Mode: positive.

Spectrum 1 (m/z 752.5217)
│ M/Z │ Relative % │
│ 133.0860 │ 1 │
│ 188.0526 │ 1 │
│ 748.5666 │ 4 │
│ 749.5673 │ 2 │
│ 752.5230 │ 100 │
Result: Tentative composition C40H76NNaO8P+. This scan alone may not settle the call. It comes off at 6.8 min.

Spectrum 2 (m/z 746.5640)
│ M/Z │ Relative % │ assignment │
│ 89.0623 │ 1 │  │
│ 133.0865 │ 28 │ C6H13O3+ │
│ 134.0897 │ 1 │  │
│ 177.1125 │ 10 │ C8H17O4+ │
│ 178.1145 │ 1 │  │
│ 221.1376 │ 1 │ C10H21O5+ │
│ 265.1642 │ 1 │ C12H25O6+ │
│ 547.3315 │ 23 │ C24H51O13+ │
│ 548.3348 │ 9 │  │
│ 549.3327 │ 1 │  │
│ 729.5338 │ 4 │ C37H77O13+ (loss of NH3) │
│ 743.3882 │ 7 │  │
│ 744.3830 │ 6 │  │
│ 746.5629 │ 100 │ C37H80NO13+ (precursor) │
Result: C37H80NO13+; most likely C37H76O13 as [M+NH4]+. No structure assigned. Class: Organooxygen compounds. It comes off at 6.8 min.
Chance of each structure for C37H76O13 [M+NH4]+: 0.09 CCCCCCCCCCCCCOCCOCCOCCOCCOCCOCCOCCOCCOCCOCCOCCOCCO; 0.06 CCCCCCCCCCCC(C)OCCOCCOCCOCCOCCOCCOCCOCCOCCOCCOCCOCCO (in silico); 0.85 other

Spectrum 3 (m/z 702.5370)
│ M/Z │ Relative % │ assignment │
│ 133.0857 │ 19 │ C6H13O3+ │
│ 134.0882 │ 2 │  │
│ 177.1120 │ 7 │ C8H17O4+ │
│ 201.0683 │ 1 │  │
│ 221.1389 │ 3 │ C10H21O5+ │
│ 353.2148 │ 1 │  │
│ 503.3056 │ 29 │ C22H47O12+ │
│ 504.3100 │ 8 │  │
│ 505.3087 │ 2 │  │
│ 685.5076 │ 3 │ C35H73O12+ (loss of NH3) │
│ 686.5065 │ 2 │ C34H72NO12+ (loss of CH4) │
│ 699.3577 │ 7 │  │
│ 700.3636 │ 5 │  │
│ 702.5364 │ 100 │ C35H76NO12+ (precursor) │
Result: C35H76NO12+; most likely C35H72O12 as [M+NH4]+. No structure assigned. It comes off at 6.9 min.
Chance of each structure for C35H72O12 [M+NH4]+: 0.06 CCCCCCCCCCCC(C)OCCOCCOCCOCCOCCOCCOCCOCCOCCOCCOCCO (in silico); 0.05 CCCCCCCCCCCCCOCCOCCOCCOCCOCCOCCOCCOCCOCCOCCOCCO; 0.89 other

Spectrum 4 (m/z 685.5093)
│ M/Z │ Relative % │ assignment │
│ 105.0698 │ 4 │ C8H9+ │
│ 133.0857 │ 21 │ C6H13O3+ │
│ 177.1113 │ 21 │ C8H17O4+ │
│ 178.1133 │ 3 │  │
│ 221.1366 │ 9 │  │
│ 222.1400 │ 4 │  │
│ 265.1657 │ 6 │ C12H25O6+ │
│ 309.1902 │ 3 │  │
│ 353.2159 │ 3 │  │
│ 459.2779 │ 4 │  │
│ 503.3063 │ 100 │ C22H47O12+ │
│ 504.3102 │ 21 │  │
│ 505.3093 │ 7 │  │
│ 683.2643 │ 4 │  │
Result: C35H73O12+; most likely C35H72O12 as [M+H]+. No structure assigned. It comes off at 6.9 min.
Chance of each structure for C35H72O12 [M+H]+: 0.13 CCCCCCCCCCCCCOCCOCCOCCOCCOCCOCCOCCOCCOCCOCCOCCO; 0.08 CCCCCCCCCCCC(C)OCCOCCOCCOCCOCCOCCOCCOCCOCCOCCOCCO (in silico); 0.79 other

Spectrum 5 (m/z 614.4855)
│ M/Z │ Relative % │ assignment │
│ 133.0859 │ 25 │ C6H13O3+ │
│ 177.1115 │ 10 │ C8H17O4+ │
│ 221.1384 │ 3 │  │
│ 415.2546 │ 90 │ C18H39O10+ │
│ 416.2575 │ 15 │  │
│ 417.2588 │ 4 │  │
│ 597.4575 │ 5 │ C31H65O10+ (loss of NH3) │
│ 598.4565 │ 3 │  │
│ 612.3086 │ 3 │  │
│ 614.4846 │ 100 │ C31H68NO10+ (precursor) │
Result: C31H68NO10+; most likely C31H64O10 as [M+NH4]+. No structure assigned. It comes off at 7.0 min.
Chance of each structure for C31H64O10 [M+NH4]+: 0.05 CCCCCCCCCCCCCOCCOCCOCCOCCOCCOCCOCCOCCOCCO; 0.05 CCCCCCCC(CCCCC)OCCOCCOCCOCCOCCOCCOCCOCCOCCO; 0.03 CCCCCCCCCCCC(C)OCCOCCOCCOCCOCCOCCOCCOCCOCCO (in silico); 0.87 other

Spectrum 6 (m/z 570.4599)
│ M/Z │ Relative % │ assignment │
│ 133.0861 │ 17 │ C6H13O3+ │
│ 177.1122 │ 11 │ C8H17O4+ │
│ 221.1386 │ 3 │  │
│ 371.2292 │ 100 │ C16H35O9+ │
│ 372.2317 │ 18 │  │
│ 553.4302 │ 7 │ C29H61O9+ (loss of NH3) │
│ 570.4592 │ 61 │ C29H64NO9+ (precursor) │
Result: Tentative composition C29H64NO9+. It comes off at 7.0 min.
Chance of each structure for C29H60O9 [M+NH4]+: 0.26 CCCCCCCCCCCC(C)OCCOCCOCCOCCOCCOCCOCCOCCO; 0.03 CCCCCCCCCCC(CC)OCCOCCOCCOCCOCCOCCOCCOCCO (in silico); 0.71 other

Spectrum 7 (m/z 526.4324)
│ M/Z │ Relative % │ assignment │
│ 105.0699 │ 3 │  │
│ 133.0867 │ 12 │  │
│ 177.1118 │ 6 │  │
│ 221.1378 │ 4 │  │
│ 327.2020 │ 100 │ C14H31O8+ │
│ 328.2055 │ 12 │  │
│ 509.4025 │ 5 │ C27H57O8+ (loss of NH3) │
│ 526.4323 │ 24 │ C27H60NO8+ (precursor) │
Result: C27H60NO8+; most likely C27H56O8 as [M+NH4]+. No structure assigned. It comes off at 7.1 min.
Chance of each structure for C27H56O8 [M+NH4]+: 0.07 CCCCCCCCCCCC(C)OCCOCCOCCOCCOCCOCCOCCO (in silico); 0.03 CCCCC(CCCC)(CCCC)OCCOCCOCCOCCOCCOCCOCCO; 0.03 CCCCCCC(CCCCCC)OCCOCCOCCOCCOCCOCCOCCO (in silico); 0.03 CCCCCCCCCCC(CC)OCCOCCOCCOCCOCCOCCOCCO (in silico); 0.84 other

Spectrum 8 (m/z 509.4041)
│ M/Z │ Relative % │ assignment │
│ 105.0697 │ 32 │ C8H9+ │
│ 111.0428 │ 5 │  │
│ 133.0852 │ 29 │  │
│ 155.0676 │ 5 │  │
│ 161.0621 │ 5 │  │
│ 177.1119 │ 22 │  │
│ 221.1393 │ 13 │  │
│ 239.1487 │ 6 │ C10H23O6+ │
│ 259.1087 │ 6 │  │
│ 283.1743 │ 8 │ C12H27O7+ │
│ 287.1459 │ 5 │  │
│ 327.2018 │ 100 │ C14H31O8+ │
│ 327.2726 │ 5 │  │
│ 328.2030 │ 20 │  │
Result: C27H57O8+; most likely C27H56O8 as [M+H]+. No structure assigned. It comes off at 7.1 min.
Chance of each structure for C27H56O8 [M+H]+: 0.10 CCCCC(CCCC)(CCCC)OCCOCCOCCOCCOCCOCCOCCO; 0.08 CCCCCCCCCCCC(C)OCCOCCOCCOCCOCCOCCOCCO (in silico); 0.06 CCCCCCCC(CCCCC)OCCOCCOCCOCCOCCOCCOCCO; 0.76 other

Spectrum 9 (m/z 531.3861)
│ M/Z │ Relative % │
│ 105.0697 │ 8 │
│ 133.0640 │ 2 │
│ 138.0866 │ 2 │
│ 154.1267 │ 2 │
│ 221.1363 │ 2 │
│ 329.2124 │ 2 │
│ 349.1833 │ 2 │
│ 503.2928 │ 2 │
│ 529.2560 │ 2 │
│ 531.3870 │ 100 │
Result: Tentative composition C27H56NaO8+. Another ion of the same compound would help confirm this. It comes off at 7.2 min.

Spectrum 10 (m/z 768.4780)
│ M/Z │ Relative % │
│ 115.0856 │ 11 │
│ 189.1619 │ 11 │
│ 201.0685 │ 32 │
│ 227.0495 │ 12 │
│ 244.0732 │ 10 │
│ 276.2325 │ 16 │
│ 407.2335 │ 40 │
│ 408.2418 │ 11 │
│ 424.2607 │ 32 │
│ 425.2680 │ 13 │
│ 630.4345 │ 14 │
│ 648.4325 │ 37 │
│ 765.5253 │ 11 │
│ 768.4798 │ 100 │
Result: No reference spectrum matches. No confident formula. By mass alone: 115.0856 C5H11N2O+. It comes off at 7.3 min.

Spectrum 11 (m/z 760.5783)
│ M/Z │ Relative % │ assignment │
│ 131.0679 │ 2 │  │
│ 133.0858 │ 31 │ C6H13O3+ │
│ 134.0882 │ 2 │  │
│ 177.1112 │ 9 │ C8H17O4+ │
│ 188.0544 │ 1 │ C7H10NO5+ │
│ 221.1351 │ 3 │  │
│ 265.1675 │ 2 │  │
│ 313.2719 │ 2 │ C19H37O3+ │
│ 517.3810 │ 1 │  │
│ 547.3314 │ 15 │ C24H51O13+ │
│ 548.3356 │ 5 │  │
│ 549.3352 │ 1 │  │
│ 743.5509 │ 2 │ C38H79O13+ (loss of NH3) │
│ 760.5789 │ 100 │ C38H82NO13+ (precursor) │
Result: C38H82NO13+; most likely C38H78O13 as [M+NH4]+. No structure assigned. Class: Organooxygen compounds. It comes off at 7.4 min.
Chance of each structure for C38H78O13 [M+NH4]+: 0.10 CCCCCCCCCCCCCCOCCOCCOCCOCCOCCOCCOCCOCCOCCOCCOCCOCCO; 0.90 other

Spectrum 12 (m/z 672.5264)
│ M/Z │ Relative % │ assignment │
│ 89.0584 │ 2 │  │
│ 133.0863 │ 19 │ C6H13O3+ │
│ 134.0882 │ 2 │  │
│ 175.0958 │ 2 │  │
│ 177.1125 │ 9 │ C8H17O4+ │
│ 178.1130 │ 2 │  │
│ 221.1397 │ 5 │ C10H21O5+ │
│ 309.1874 │ 2 │  │
│ 441.2665 │ 2 │  │
│ 459.2803 │ 50 │ C20H43O11+ │
│ 460.2851 │ 16 │  │
│ 461.2870 │ 3 │  │
│ 655.4980 │ 5 │ C34H71O11+ (loss of NH3) │
│ 672.5270 │ 100 │ C34H74NO11+ (precursor) │
Result: Tentative composition C34H74NO11+. It comes off at 7.5 min.

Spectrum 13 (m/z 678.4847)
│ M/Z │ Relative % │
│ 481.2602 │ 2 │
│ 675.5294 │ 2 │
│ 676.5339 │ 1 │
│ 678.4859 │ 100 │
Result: Tentative composition C37H70NNaO6P+. This scan alone may not settle the call. It comes off at 7.5 min.

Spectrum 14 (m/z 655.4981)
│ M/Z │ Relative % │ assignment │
│ 133.0857 │ 25 │ C6H13O3+ │
│ 177.1120 │ 25 │ C8H17O4+ │
│ 221.1370 │ 9 │ C10H21O5+ │
│ 222.1406 │ 4 │  │
│ 265.1612 │ 13 │  │
│ 309.1888 │ 6 │ C14H29O7+ │
│ 353.2154 │ 7 │ C16H33O8+ │
│ 371.2243 │ 6 │  │
│ 415.2573 │ 4 │  │
│ 459.2805 │ 100 │ C20H43O11+ │
│ 459.3424 │ 9 │  │
│ 460.2823 │ 25 │  │
│ 581.2254 │ 4 │  │
│ 653.4714 │ 4 │  │
Result: C34H71O11+; most likely C34H70O11 as [M+H]+. No structure assigned. Class: Organooxygen compounds. It comes off at 7.5 min.
Chance of each structure for C34H70O11 [M+H]+: 0.15 CCCCCCCCCCCCCCOCCOCCOCCOCCOCCOCCOCCOCCOCCOCCO; 0.05 CCCCCCCCCCCCC(C)OCCOCCOCCOCCOCCOCCOCCOCCOCCOCCO (in silico); 0.80 other

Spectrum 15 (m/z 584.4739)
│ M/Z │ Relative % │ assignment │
│ 133.0865 │ 21 │ C6H13O3+ │
│ 177.1113 │ 14 │ C8H17O4+ │
│ 265.1677 │ 3 │  │
│ 371.2269 │ 100 │ C16H35O9+ │
│ 372.2335 │ 17 │  │
│ 373.2302 │ 4 │  │
│ 567.4468 │ 5 │ C30H63O9+ (loss of NH3) │
│ 584.4727 │ 71 │ C30H66NO9+ (precursor) │
Result: C30H66NO9+; most likely C30H62O9 as [M+NH4]+. No structure assigned. It comes off at 7.6 min.
Chance of each structure for C30H62O9 [M+NH4]+: 0.43 CCCCCCCCCCCCCCOCCOCCOCCOCCOCCOCCOCCOCCO; 0.05 CCCCCCCCCCCCC(C)OCCOCCOCCOCCOCCOCCOCCOCCO (in silico); 0.52 other

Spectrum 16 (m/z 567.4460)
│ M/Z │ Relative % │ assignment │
│ 133.0848 │ 34 │ C6H13O3+ │
│ 177.1127 │ 31 │ C8H17O4+ │
│ 178.1217 │ 5 │  │
│ 188.0481 │ 3 │  │
│ 221.1389 │ 18 │ C10H21O5+ │
│ 239.1490 │ 5 │ C10H23O6+ │
│ 265.1650 │ 5 │ C12H25O6+ │
│ 283.1768 │ 6 │ C12H27O7+ │
│ 327.2004 │ 14 │ C14H31O8+ │
│ 371.2277 │ 100 │ C16H35O9+ │
│ 372.2300 │ 16 │  │
│ 373.2348 │ 4 │  │
Result: Tentative composition C30H63O9+. It comes off at 7.7 min.
Chance of each structure for C30H62O9 [M+H]+: 0.40 CCCCCCCCCCCCCCOCCOCCOCCOCCOCCOCCOCCOCCO; 0.60 other

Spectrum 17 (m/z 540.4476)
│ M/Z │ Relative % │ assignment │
│ 133.0859 │ 18 │  │
│ 177.1118 │ 10 │  │
│ 221.1382 │ 3 │  │
│ 327.2020 │ 100 │ C14H31O8+ │
│ 328.2043 │ 15 │  │
│ 523.4183 │ 4 │ C28H59O8+ (loss of NH3) │
│ 524.4233 │ 3 │  │
│ 540.4473 │ 44 │ C28H62NO8+ (precursor) │
Result: C28H62NO8+; most likely C28H58O8 as [M+NH4]+. No structure assigned. It comes off at 7.7 min.
Chance of each structure for C28H58O8 [M+NH4]+: 0.10 CCCCCCCCCCCCCCOCCOCCOCCOCCOCCOCCOCCO; 0.04 CCCCCCCCCCCCC(C)OCCOCCOCCOCCOCCOCCOCCO (in silico); 0.86 other

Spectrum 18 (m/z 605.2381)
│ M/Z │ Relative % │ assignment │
│ 475.2122 │ 31 │  │
│ 500.2148 │ 35 │ C29H30N3O5+ │
│ 501.2299 │ 32 │  │
│ 502.2354 │ 33 │  │
│ 503.2345 │ 59 │ C33H31N2O3+ │
│ 515.2390 │ 25 │  │
│ 530.2255 │ 22 │  │
│ 547.2319 │ 39 │ C33H31N4O4+ (loss of C2H2O2) │
│ 548.2383 │ 40 │ C33H32N4O4+• │
│ 549.2482 │ 31 │ C33H33N4O4+ (loss of C2O2) │
│ 550.2631 │ 29 │  │
│ 577.2408 │ 22 │ C34H33N4O5+ (loss of CO) │
│ 603.2192 │ 28 │  │
│ 605.2392 │ 100 │ C35H33N4O6+ (precursor) │
Result: C35H33N4O6+; most likely C35H32N4O6 as [M+H]+. No structure assigned. Class: Tetrapyrroles and derivatives. This scan alone may not settle the call. It comes off at 8.2 min.

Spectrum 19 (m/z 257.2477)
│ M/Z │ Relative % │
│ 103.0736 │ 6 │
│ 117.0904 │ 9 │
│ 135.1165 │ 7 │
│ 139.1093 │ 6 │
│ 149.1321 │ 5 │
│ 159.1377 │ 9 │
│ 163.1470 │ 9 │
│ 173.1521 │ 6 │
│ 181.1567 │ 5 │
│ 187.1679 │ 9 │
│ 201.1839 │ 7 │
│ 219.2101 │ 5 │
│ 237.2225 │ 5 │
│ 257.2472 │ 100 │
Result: Tentative composition C16H33O2+. It comes off at 8.7 min.

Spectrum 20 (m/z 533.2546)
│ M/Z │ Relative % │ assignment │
│ 446.2467 │ 3 │ C32H32NO+ (loss of CHN3O2) │
│ 447.2165 │ 3 │ C29H27N4O+ (loss of C4H6O2) │
│ 459.2173 │ 4 │ C30H27N4O+ (loss of C3H6O2) │
│ 460.2231 │ 3 │ C30H28N4O+• │
│ 461.2311 │ 4 │ C30H29N4O+ (loss of C3H4O2) │
│ 461.2691 │ 6 │ C31H33N4+ (loss of C2O3) │
│ 462.2714 │ 4 │  │
│ 474.2430 │ 12 │  │
│ 475.2465 │ 4 │  │
│ 504.2186 │ 3 │ C31H28N4O3+• │
│ 505.2622 │ 9 │ C32H33N4O2+ (loss of CO) │
│ 507.2757 │ 5 │  │
│ 518.2286 │ 3 │ C32H30N4O3+• │
│ 533.2543 │ 100 │ C33H33N4O3+ (precursor) │
Result: Tentative composition C33H33N4O3+. This scan alone may not settle the call. It comes off at 8.8 min.

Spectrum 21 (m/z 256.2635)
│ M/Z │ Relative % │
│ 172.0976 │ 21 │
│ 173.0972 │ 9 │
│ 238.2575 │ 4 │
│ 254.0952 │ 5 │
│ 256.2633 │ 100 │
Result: Tentative composition C16H34NO+. It comes off at 9.2 min.

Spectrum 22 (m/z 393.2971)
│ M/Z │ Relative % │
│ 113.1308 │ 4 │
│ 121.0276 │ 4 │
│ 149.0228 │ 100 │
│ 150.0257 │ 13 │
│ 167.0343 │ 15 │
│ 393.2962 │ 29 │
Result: C22H42NaO4+; most likely C22H42O4 as [M+Na]+. No structure assigned. It comes off at 10.0 min.

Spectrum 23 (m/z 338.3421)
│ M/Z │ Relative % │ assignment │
│ 109.1001 │ 5 │ C8H13+ │
│ 111.1153 │ 5 │  │
│ 114.0912 │ 4 │ C6H12NO+ │
│ 135.1177 │ 5 │ C10H15+ │
│ 149.1320 │ 6 │ C11H17+ │
│ 156.1397 │ 5 │  │
│ 170.1540 │ 4 │ C10H20NO+ │
│ 198.1835 │ 4 │  │
│ 237.2188 │ 3 │  │
│ 303.3034 │ 13 │ C22H39+ (loss of H2O + NH3) │
│ 304.3083 │ 3 │  │
│ 321.3154 │ 29 │ C22H41O+ (loss of NH3) │
│ 322.3166 │ 9 │  │
│ 338.3417 │ 100 │ C22H44NO+ (precursor) │
Result: A weak lead: FA 22:1 amide, C22H43NO, [M+H]+. It comes off at 10.1 min.

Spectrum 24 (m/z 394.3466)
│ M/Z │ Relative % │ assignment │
│ 134.0962 │ 19 │ C9H12N+ │
│ 135.0917 │ 4 │  │
│ 188.0546 │ 4 │  │
│ 199.1802 │ 4 │  │
│ 322.2510 │ 7 │ C23H32N+ (loss of C5H12) │
│ 323.2632 │ 4 │  │
│ 392.2178 │ 6 │  │
│ 394.3474 │ 100 │ C28H44N+ (precursor) │
Result: [M+H]+ of C28H43N; best candidate, uncertain: DODPA, CC(C)(C)CC(C)(C)c1ccc(Nc2ccc(C(C)(C)CC(C)(C)C)cc2)cc1. Class: Benzene and substituted derivatives. This scan alone may not settle the call. It comes off at 11.0 min.
Chance of each structure for C28H43N [M+H]+: 0.55 DODPA, CC(C)(C)CC(C)(C)c1ccc(Nc2ccc(C(C)(C)CC(C)(C)C)cc2)cc1; 0.12 CCC(C)CC(C)(C)c1ccc(Nc2ccc(C(C)(C)CC(C)(C)C)cc2)cc1; 0.03 CC(C)CCC(C)(C)c1ccc(Nc2ccc(C(C)(C)CC(C)(C)C)cc2)cc1; 0.30 other

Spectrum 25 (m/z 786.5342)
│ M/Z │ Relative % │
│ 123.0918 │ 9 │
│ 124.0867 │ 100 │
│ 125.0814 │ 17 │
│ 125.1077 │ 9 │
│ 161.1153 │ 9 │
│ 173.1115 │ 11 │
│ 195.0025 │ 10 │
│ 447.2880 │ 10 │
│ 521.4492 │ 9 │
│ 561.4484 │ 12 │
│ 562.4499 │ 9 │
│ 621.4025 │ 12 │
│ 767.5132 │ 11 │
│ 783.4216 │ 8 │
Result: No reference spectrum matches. No confident formula. By mass alone: 125.1077 C7H13N2+, 125.0814 C5H9N4+, 123.0918 C7H11N2+. It comes off at 11.3 min.

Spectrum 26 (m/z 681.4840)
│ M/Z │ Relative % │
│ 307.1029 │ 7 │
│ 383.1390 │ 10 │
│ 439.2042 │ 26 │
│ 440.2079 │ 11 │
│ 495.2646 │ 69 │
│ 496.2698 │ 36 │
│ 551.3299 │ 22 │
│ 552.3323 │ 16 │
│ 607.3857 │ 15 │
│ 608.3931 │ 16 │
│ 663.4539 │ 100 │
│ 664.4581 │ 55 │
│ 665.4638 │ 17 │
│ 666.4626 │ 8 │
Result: Likely Tris(2,4-di-tert-butylphenyl)phosphate, CC(C)(C)c1ccc(OP(=O)(Oc2ccc(C(C)(C)C)cc2C(C)(C)C)Oc2ccc(C(C)(C)C)cc2C(C)(C)C)c(C(C)(C)C)c1 (C42H63O4P, [M+NH4]+). What was isolated is the M+1 isotope of that ion. It comes off at 11.3 min.

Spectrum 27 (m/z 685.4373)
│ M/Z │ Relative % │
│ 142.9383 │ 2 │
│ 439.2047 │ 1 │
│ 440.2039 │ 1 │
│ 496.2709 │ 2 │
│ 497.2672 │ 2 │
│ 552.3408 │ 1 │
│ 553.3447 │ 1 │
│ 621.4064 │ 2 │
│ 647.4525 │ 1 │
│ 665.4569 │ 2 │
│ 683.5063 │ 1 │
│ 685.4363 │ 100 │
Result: Tentative composition C42H63NaO4P+. Another ion of the same compound would help confirm this. It comes off at 11.4 min.

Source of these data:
Sample origin: Cyanobacteria
Acquired on: maXis
Dataset: Cyanobacteria Plate 32 33 34
